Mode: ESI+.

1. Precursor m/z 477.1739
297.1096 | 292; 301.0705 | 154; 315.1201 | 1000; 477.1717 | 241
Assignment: C22H30NaO10+; most likely C22H30O10 as [M+Na]+. No structure assigned. This scan alone may not settle the call. (p = 0.88). Observed at 4.9 min.
Fragment ions: 297.1096: C16H18NaO4+; 315.1201: C16H20NaO5+; 477.1717: C22H30NaO10+ (precursor)

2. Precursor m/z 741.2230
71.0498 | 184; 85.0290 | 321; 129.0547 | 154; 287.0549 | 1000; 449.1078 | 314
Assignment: [M+H]+ of C33H40O19; a weak lead is CC1OC(Oc2c(-c3ccc(O)cc3)oc3cc(OC4OC(CO)C(O)C(O)C4OC4OC(C)C(O)C(O)C4O)cc(O)c3c2=O)C(O)C(O)C1O or something close to it. (p = 0.53). Observed at 3.9 min.
Chance of each structure for C33H40O19 [M+H]+: Kaempferol-3-Glucoside-2''-Rhamnoside-7-Rhamnoside, CC1OC(Oc2cc(O)c3c(=O)c(OC4OC(CO)C(O)C(O)C4OC4OC(C)C(O)C(O)C4O)c(-c4ccc(O)cc4)oc3c2)C(O)C(O)C1O 16%; CC1OC(Oc2cc(O)c3c(=O)c(OC4OC(C)C(O)C(O)C4OC4OC(CO)C(O)C(O)C4O)c(-c4ccc(O)cc4)oc3c2)C(O)C(O)C1O 10%; CC1OC(Oc2c(-c3ccc(O)cc3)oc3cc(OC4OC(CO)C(O)C(O)C4OC4OC(C)C(O)C(O)C4O)cc(O)c3c2=O)C(O)C(O)C1O 9%; CC1OC(Oc2cc(O)c3c(=O)c(OC4OC(C)C(OC5OC(CO)C(O)C(O)C5O)C(O)C4O)c(-c4ccc(O)cc4)oc3c2)C(O)C(O)C1O 8%; something else 57%
Fragment ions: 71.0498: C4H7O+; 85.0290: C4H5O2+; 129.0547: C6H9O3+; 287.0549: C15H11O6+; 449.1078: C21H21O11+

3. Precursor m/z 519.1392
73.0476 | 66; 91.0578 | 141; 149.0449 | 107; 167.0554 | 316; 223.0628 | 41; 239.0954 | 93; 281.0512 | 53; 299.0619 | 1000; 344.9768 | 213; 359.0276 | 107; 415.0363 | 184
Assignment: Reads as siloxane background ion. (p = 0.95). Observed at 2.8 min.

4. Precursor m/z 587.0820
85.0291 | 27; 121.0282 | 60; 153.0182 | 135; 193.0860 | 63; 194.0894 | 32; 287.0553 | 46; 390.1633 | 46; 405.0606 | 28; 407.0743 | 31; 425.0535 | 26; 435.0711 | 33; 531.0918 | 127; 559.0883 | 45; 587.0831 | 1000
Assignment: Tentative composition C30H19O13+. (p = 0.89). Observed at 4.5 min.
Chance of each structure for C30H18O13 [M+H]+: O=C1c2c(O)cc(O)cc2OC2(c3ccc(O)c(O)c3)OC12c1ccc(-c2oc3cc(O)cc(O)c3c(=O)c2O)cc1O 34%; O=c1c(Oc2c(-c3ccc(O)c(O)c3)oc3cc(O)cc(O)c3c2=O)c(-c2ccc(O)c(O)c2)oc2cc(O)cc(O)c12 19%; something else 47%
Fragment ions: 85.0291: C4H5O2+; 121.0282: C7H5O2+; 153.0182: C7H5O4+; 287.0553: C15H11O6+; 405.0606: C22H13O8+; 435.0711: C23H15O9+; 531.0918: C28H19O11+ loss of C2O2; 559.0883: C29H19O12+ loss of CO; 587.0831: C30H19O13+ (precursor)

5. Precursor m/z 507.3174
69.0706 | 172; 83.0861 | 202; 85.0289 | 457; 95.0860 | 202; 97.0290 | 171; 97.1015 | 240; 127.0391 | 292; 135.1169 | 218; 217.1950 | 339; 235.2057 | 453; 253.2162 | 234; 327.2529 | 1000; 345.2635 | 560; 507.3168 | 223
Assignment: Tentative composition C25H47O10+. (p = 0.77). Observed at 5.2 min.
Fragment ions: 69.0706: C5H9+; 83.0861: C6H11+; 85.0289: C4H5O2+; 95.0860: C7H11+; 97.0290: C5H5O2+; 97.1015: C7H13+; 127.0391: C6H7O3+; 135.1169: C10H15+; 217.1950: C16H25+; 235.2057: C16H27O+; 253.2162: C16H29O2+; 327.2529: C19H35O4+; 345.2635: C19H37O5+; 507.3168: C25H47O10+ (precursor)

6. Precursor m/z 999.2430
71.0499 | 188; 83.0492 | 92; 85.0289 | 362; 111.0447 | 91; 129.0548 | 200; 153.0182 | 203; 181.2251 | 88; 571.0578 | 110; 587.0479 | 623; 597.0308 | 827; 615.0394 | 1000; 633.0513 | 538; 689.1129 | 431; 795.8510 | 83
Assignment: By mass alone: 129.0548 C6H9O3+, 111.0447 C6H7O2+, 85.0289 C4H5O2+, 83.0492 C5H7O+, 71.0499 C4H7O+. Observed at 5.0 min.

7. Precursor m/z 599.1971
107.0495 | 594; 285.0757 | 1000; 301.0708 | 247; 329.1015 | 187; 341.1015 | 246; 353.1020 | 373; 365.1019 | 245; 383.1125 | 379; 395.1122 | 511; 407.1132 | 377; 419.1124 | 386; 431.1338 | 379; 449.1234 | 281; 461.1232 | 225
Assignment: Likely Phloretin + C-Hex, C-Hex, O=C(CCc1ccc(O)cc1)c1c(O)c(C2OC(CO)C(O)C(O)C2O)c(O)c(C2OC(CO)C(O)C(O)C2O)c1O (C27H34O15, [M+H]+). (p = 0.73). Observed at 4.4 min.
Chance of each structure for C27H34O15 [M+H]+: Phloretin + C-Hex, C-Hex, O=C(CCc1ccc(O)cc1)c1c(O)c(C2OC(CO)C(O)C(O)C2O)c(O)c(C2OC(CO)C(O)C(O)C2O)c1O 73%; O=C(CCc1cc(C2OC(CO)C(O)C(O)C2O)c(O)c(C2OC(CO)C(O)C(O)C2O)c1)c1c(O)cc(O)cc1O 4%; something else 23%
Fragment ions: 107.0495: C7H7O+ hydroxybenzyl; 285.0757: C16H13O5+; 301.0708: C16H13O6+; 329.1015: C18H17O6+; 341.1015: C19H17O6+; 419.1124: C24H19O7+; 431.1338: C22H23O9+; 449.1234: C25H21O8+

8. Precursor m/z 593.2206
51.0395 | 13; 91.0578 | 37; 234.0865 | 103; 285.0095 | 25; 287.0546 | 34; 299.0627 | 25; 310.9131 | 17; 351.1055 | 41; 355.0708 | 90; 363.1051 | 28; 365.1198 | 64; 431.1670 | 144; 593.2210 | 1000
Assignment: [M+Na]+ of C27H38O13; a weak lead is COc1cc(C(O)C(CO)Oc2c(OC)cc(CCCO)cc2OC)ccc1OC1OC(CO)C(O)C(O)C1O or something close to it. (p = 0.52). Observed at 4.2 min.
Chance of each structure for C27H38O13 [M+Na]+: COc1cc(C(O)C(CO)Oc2c(OC)cc(CCCO)cc2OC)ccc1OC1OC(CO)C(O)C(O)C1O 41%; something else 59%
Fragment ions: 234.0865: C11H15NaO4+•; 285.0095: C7H9O12+; 287.0546: C15H11O6+; 299.0627: C9H15O11+; 351.1055: C15H20NaO8+; 363.1051: C16H20NaO8+; 365.1198: C16H22NaO8+; 431.1670: C21H28NaO8+; 593.2210: C27H38NaO13+ (precursor)

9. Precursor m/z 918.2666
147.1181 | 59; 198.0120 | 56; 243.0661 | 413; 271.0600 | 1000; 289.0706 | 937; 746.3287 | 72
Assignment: C42H48NO22+; most likely C42H44O22 as [M+NH4]+. No structure assigned. (p = 0.81). Observed at 4.1 min.
Fragment ions: 243.0661: C14H11O4+; 271.0600: C15H11O5+; 289.0706: C15H13O6+

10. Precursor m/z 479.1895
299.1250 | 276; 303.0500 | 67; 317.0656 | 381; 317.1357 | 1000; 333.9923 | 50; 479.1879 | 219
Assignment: Tentative composition C22H32NaO10+. (p = 0.62). Observed at 5.5 min.
Fragment ions: 299.1250: C16H20NaO4+; 317.1357: C16H22NaO5+; 479.1879: C22H32NaO10+ (precursor)

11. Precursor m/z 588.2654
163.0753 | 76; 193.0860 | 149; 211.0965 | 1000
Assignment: [M+NH4]+ of C27H38O13; a weak lead is COc1cc(C(O)C(CO)Oc2c(OC)cc(CCCO)cc2OC)ccc1OC1OC(CO)C(O)C(O)C1O or something close to it. Likely class: Lignan glycosides. (p = 0.51). Observed at 4.2 min.
Fragment ions: 163.0753: C10H11O2+; 193.0860: C11H13O3+; 211.0965: C11H15O4+

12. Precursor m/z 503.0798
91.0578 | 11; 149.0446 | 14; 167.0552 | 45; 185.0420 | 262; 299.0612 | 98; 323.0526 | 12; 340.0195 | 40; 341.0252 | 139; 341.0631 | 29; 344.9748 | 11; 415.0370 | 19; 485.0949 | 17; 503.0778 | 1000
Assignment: [M+Na]+ of C21H20O13; a weak lead is Myricetin-3-O-galactoside, O=c1c(OC2OC(CO)C(O)C(O)C2O)c(-c2cc(O)c(O)c(O)c2)oc2cc(O)cc(O)c12 or something close to it. Likely class: Flavonoids. (p = 0.61). Observed at 4.2 min.
Chance of each structure for C21H20O13 [M+Na]+: Myricetin-3-O-galactoside, O=c1c(OC2OC(CO)C(O)C(O)C2O)c(-c2cc(O)c(O)c(O)c2)oc2cc(O)cc(O)c12 61%; something else 39%
Fragment ions: 149.0446: C5H9O5+; 167.0552: C5H11O6+; 185.0420: C6H10NaO5+; 299.0612: C9H15O11+; 323.0526: C16H12NaO6+; 340.0195: C15H9NaO8+•; 341.0631: C16H14NaO7+; 503.0778: C21H20NaO13+ (precursor)

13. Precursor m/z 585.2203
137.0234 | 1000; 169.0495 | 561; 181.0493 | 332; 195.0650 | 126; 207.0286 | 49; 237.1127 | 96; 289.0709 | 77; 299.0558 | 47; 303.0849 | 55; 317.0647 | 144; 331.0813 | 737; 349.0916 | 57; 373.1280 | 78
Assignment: Ranked ion formulas (unconfirmed): C27H37O14+ 0.28. Observed at 5.8 min.

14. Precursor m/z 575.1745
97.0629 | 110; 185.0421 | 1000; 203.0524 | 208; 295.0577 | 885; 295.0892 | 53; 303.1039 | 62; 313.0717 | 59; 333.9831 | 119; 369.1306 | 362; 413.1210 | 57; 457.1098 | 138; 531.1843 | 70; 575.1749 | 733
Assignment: [M+Na]+ of C26H32O13; a weak lead is benzyl 2-neohesperidosyloxy-6-hydroxybenzoate, CC1OC(OC2C(Oc3cccc(O)c3C(=O)OCc3ccccc3)OC(CO)C(O)C2O)C(O)C(O)C1O or something close to it. This scan alone may not settle the call. (p = 0.65). Observed at 5.8 min.
Fragment ions: 97.0629: C4H10NaO+; 185.0421: C6H10NaO5+; 203.0524: C6H12NaO6+; 295.0577: C15H12NaO5+; 303.1039: C11H20NaO8+; 313.0717: C17H13O6+; 369.1306: C19H22NaO6+; 413.1210: C20H22NaO8+; 457.1098: C21H22NaO10+; 531.1843: C25H32NaO11+ loss of CO2; 575.1749: C26H32NaO13+ (precursor)

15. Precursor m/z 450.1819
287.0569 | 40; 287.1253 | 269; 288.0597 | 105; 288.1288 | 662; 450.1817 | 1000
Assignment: Tentative composition C21H30NaO9+. The selected precursor is its M+1 isotope peak. Observed at 4.6 min.

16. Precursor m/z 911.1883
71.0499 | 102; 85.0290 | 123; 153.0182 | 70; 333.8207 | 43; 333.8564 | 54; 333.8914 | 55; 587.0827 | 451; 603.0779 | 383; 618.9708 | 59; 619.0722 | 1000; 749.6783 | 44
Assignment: C42H39O23+; most likely C42H38O23 as [M+H]+. No structure assigned. (p = 0.75). Observed at 4.2 min.
Chance of each structure for C42H38O23 [M+H]+: CC1OC(Oc2c(-c3cc(O)c(O)c(O)c3)oc3cc(Oc4cc(O)c5c(=O)c(OC6OC(C)C(O)C(O)C6O)c(-c6cc(O)c(O)c(O)c6)oc5c4)cc(O)c3c2=O)C(O)C(O)C1O 24%; something else 76%
Fragment ions: 71.0499: C4H7O+; 85.0290: C4H5O2+; 153.0182: C7H5O4+; 587.0827: C30H19O13+; 603.0779: C30H19O14+; 618.9708: C20H11O23+; 619.0722: C30H19O15+

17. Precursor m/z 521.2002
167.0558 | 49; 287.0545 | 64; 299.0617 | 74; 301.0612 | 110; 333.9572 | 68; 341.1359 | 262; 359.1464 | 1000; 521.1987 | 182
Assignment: Losses from the precursor: C6H10O5 to 359.1464, C6H12O6 to 341.1359. Observed at 4.9 min.

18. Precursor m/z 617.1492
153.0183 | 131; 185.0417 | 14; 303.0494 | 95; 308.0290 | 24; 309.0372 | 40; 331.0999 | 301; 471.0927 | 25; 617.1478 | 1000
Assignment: [M+Na]+ of C27H30O15; a weak lead is kaempferol-3-O-rutinoside, CC1OC(OCC2OC(Oc3c(-c4ccc(O)cc4)oc4cc(O)cc(O)c4c3=O)C(O)C(O)C2O)C(O)C(O)C1O or something close to it. Likely class: Flavonoids. (p = 0.63). Observed at 4.6 min.
Chance of each structure for C27H30O15 [M+Na]+: kaempferol-3-O-rutinoside, CC1OC(OCC2OC(Oc3c(-c4ccc(O)cc4)oc4cc(O)cc(O)c4c3=O)C(O)C(O)C2O)C(O)C(O)C1O 63%; Kaempferol-7-O-neohesperidoside, CC1OC(OC2C(Oc3c(-c4ccc(O)cc4)oc4cc(O)cc(O)c4c3=O)OC(CO)C(O)C2O)C(O)C(O)C1O 5%; something else 32%
Fragment ions: 153.0183: C7H5O4+; 185.0417: C6H10NaO5+; 309.0372: C15H10NaO6+; 331.0999: C12H20NaO9+; 617.1478: C27H30NaO15+ (precursor)

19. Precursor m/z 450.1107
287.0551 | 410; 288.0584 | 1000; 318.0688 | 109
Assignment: Losses from the precursor: C5H8O4 to 318.0688, C6H10O5 to 288.0584. Observed at 3.8 min.

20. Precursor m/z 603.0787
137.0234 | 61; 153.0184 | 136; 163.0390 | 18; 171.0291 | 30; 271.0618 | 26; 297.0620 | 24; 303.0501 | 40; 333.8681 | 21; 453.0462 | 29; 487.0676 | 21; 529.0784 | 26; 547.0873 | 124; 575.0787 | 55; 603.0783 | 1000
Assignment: Losses from the precursor: C2H2O3 to 529.0784. Ranked ion formulas (unconfirmed): C30H19O14+ 0.33. Observed at 4.3 min.

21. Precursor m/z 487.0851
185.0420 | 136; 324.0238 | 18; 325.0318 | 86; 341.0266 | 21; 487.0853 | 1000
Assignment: [M+Na]+ of C21H20O12; a weak lead is Hyperoside, O=c1c(OC2OC(CO)C(O)C(O)C2O)c(-c2ccc(O)c(O)c2)oc2cc(O)cc(O)c12 or something close to it. Likely class: Flavonoids. (p = 0.65). Observed at 4.5 min.
Chance of each structure for C21H20O12 [M+Na]+: Hyperoside, O=c1c(OC2OC(CO)C(O)C(O)C2O)c(-c2ccc(O)c(O)c2)oc2cc(O)cc(O)c12 65%; Isoquercitroside, O=c1c(OC2OC(C(O)CO)C(O)C2O)c(-c2ccc(O)c(O)c2)oc2cc(O)cc(O)c12 8%; something else 27%
Fragment ions: 185.0420: C6H10NaO5+; 324.0238: C15H9NaO7+•; 325.0318: C15H10NaO7+; 341.0266: C15H10NaO8+; 487.0853: C21H20NaO12+ (precursor)

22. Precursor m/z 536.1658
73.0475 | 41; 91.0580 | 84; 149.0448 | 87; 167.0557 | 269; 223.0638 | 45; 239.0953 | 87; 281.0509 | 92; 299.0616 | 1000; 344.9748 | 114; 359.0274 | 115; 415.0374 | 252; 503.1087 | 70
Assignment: Reads as siloxane background ion. (p = 0.95). Observed at 3.0 min.

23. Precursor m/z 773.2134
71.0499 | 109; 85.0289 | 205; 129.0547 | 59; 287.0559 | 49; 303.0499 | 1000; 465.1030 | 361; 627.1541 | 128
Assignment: C33H41O21+; most likely C33H40O21 as [M+H]+. No structure assigned. (p = 0.99). Observed at 3.5 min.
Chance of each structure for C33H40O21 [M+H]+: CC1OC(OC2C(Oc3c(-c4ccc(O)c(O)c4)oc4cc(OC5OC(CO)C(O)C(O)C5O)cc(O)c4c3=O)OC(CO)C(O)C2O)C(O)C(O)C1O 8%; CC1OC(OCC2OC(Oc3c(-c4ccc(O)cc4)oc4cc(O)c(OC5OC(CO)C(O)C(O)C5O)c(O)c4c3=O)C(O)C(O)C2O)C(O)C(O)C1O 4%; CC1OC(OCC2OC(Oc3cc(O)c4c(=O)c(OC5OC(CO)C(O)C(O)C5O)c(-c5ccc(O)c(O)c5)oc4c3)C(O)C(O)C2O)C(O)C(O)C1O 3%; something else 85%
Fragment ions: 71.0499: C4H7O+; 85.0289: C4H5O2+; 129.0547: C6H9O3+; 287.0559: C15H11O6+; 303.0499: C15H11O7+; 465.1030: C21H21O12+; 627.1541: C27H31O17+

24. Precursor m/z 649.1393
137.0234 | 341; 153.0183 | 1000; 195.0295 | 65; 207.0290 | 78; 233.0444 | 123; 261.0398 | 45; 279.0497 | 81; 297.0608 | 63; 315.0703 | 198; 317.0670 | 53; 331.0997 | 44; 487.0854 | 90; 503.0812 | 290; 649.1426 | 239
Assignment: [M+Na]+ of C27H30O17; a weak lead is Quercetin 3-O-sophoroside, O=c1c(OC2OC(CO)C(O)C(O)C2OC2OC(CO)C(O)C(O)C2O)c(-c2ccc(O)c(O)c2)oc2cc(O)cc(O)c12 or something close to it. This scan alone may not settle the call. (p = 0.64). Observed at 4.2 min.
Fragment ions: 137.0234: C7H5O3+; 153.0183: C7H5O4+; 195.0295: C9H7O5+; 207.0290: C10H7O5+; 233.0444: C12H9O5+; 261.0398: C13H9O6+; 279.0497: C13H11O7+; 297.0608: C13H13O8+; 317.0670: C16H13O7+; 331.0997: C12H20NaO9+; 487.0854: C21H20NaO12+; 503.0812: C21H20NaO13+; 649.1426: C27H30NaO17+ (precursor)

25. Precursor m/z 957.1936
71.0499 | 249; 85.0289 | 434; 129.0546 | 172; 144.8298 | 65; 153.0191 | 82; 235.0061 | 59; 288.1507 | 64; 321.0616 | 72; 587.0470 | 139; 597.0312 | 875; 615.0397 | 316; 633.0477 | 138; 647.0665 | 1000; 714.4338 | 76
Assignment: Tentative composition C41H42NaO25+. Another ion of the same compound would help confirm this. (p = 0.67). Observed at 4.3 min.
Fragment ions: 71.0499: C4H7O+; 85.0289: C4H5O2+; 129.0546: C6H9O3+; 153.0191: C7H5O4+; 235.0061: C5H8NaO9+; 321.0616: C15H13O8+; 615.0397: C28H16NaO15+; 633.0477: C28H18NaO16+

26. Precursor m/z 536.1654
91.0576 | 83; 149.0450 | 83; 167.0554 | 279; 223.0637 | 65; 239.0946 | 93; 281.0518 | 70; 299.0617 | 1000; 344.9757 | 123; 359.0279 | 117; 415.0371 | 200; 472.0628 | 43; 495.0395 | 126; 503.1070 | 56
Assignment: Reads as siloxane background ion. (p = 0.95). Observed at 4.1 min.

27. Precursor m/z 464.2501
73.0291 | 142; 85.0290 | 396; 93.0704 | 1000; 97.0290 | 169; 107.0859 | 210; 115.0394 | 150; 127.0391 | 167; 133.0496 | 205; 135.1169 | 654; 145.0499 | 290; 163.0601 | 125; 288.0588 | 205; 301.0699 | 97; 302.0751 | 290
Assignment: [M+NH4]+ of C21H34O10; a weak lead is CC1(C)C2C=C(COC3OC(COC4OCC(O)(CO)C4O)C(O)C(O)C3O)CC1C2 or something close to it. (p = 0.51). Observed at 5.2 min.
Chance of each structure for C21H34O10 [M+NH4]+: CC1(C)C2CC=C(COC3OC(COC4OCC(O)(CO)C4O)C(O)C(O)C3O)C1C2 7%; CC1(C)C2CC=C(COC3OC(COC4OC(CO)C(O)C4O)C(O)C(O)C3O)C1C2 6%; CC1(C)C2C=C(COC3OC(COC4OCC(O)(CO)C4O)C(O)C(O)C3O)CC1C2 6%; CC1(C)C2CC=C(COC3OC(COC4OCC(O)C(O)C4O)C(O)C(O)C3O)C1C2 5%; something else 76%
Fragment ions: 73.0291: C3H5O2+; 85.0290: C4H5O2+; 93.0704: C7H9+; 97.0290: C5H5O2+; 107.0859: C8H11+; 115.0394: C5H7O3+; 127.0391: C6H7O3+; 133.0496: C5H9O4+; 135.1169: C10H15+; 145.0499: C6H9O4+; 163.0601: C6H11O5+

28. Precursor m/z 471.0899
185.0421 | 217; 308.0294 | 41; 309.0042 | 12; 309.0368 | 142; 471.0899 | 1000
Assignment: [M+Na]+ of C21H20O11; probably Kaempferol-3-O-glucoside, O=c1c(OC2OC(CO)C(O)C(O)C2O)c(-c2ccc(O)cc2)oc2cc(O)cc(O)c12 or a near isomer. Likely class: Flavonoids. (p = 0.80). Observed at 4.7 min.
Chance of each structure for C21H20O11 [M+Na]+: Kaempferol-3-O-glucoside, O=c1c(OC2OC(CO)C(O)C(O)C2O)c(-c2ccc(O)cc2)oc2cc(O)cc(O)c12 80%; kaempferol 3-O-glucofuranoside, O=c1c(OC2OC(C(O)CO)C(O)C2O)c(-c2ccc(O)cc2)oc2cc(O)cc(O)c12 4%; something else 16%
Fragment ions: 185.0421: C6H10NaO5+; 308.0294: C15H9NaO6+•; 309.0368: C15H10NaO6+; 471.0899: C21H20NaO11+ (precursor)

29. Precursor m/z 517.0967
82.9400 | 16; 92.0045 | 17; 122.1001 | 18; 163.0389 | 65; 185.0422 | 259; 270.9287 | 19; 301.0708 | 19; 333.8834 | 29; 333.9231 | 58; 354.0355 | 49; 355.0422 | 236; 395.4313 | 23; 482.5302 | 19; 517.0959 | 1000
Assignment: [M+Na]+ of C22H22O13; a weak lead is Laricitrin 3-O-glucoside, COc1cc(-c2oc3cc(O)cc(O)c3c(=O)c2OC2OC(CO)C(O)C(O)C2O)cc(O)c1O or something close to it. Likely class: Flavonoids. (p = 0.51). Observed at 5.0 min.
Fragment ions: 163.0389: C9H7O3+; 185.0422: C6H10NaO5+; 301.0708: C16H13O6+; 354.0355: C16H11NaO8+•; 355.0422: C16H12NaO8+; 517.0959: C22H22NaO13+ (precursor)

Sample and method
Organism or sample type: Rhus copallinum
Instrument: Orbitrap Fusion
Setting: botanical garden, adult live plants
Material: flower
Project: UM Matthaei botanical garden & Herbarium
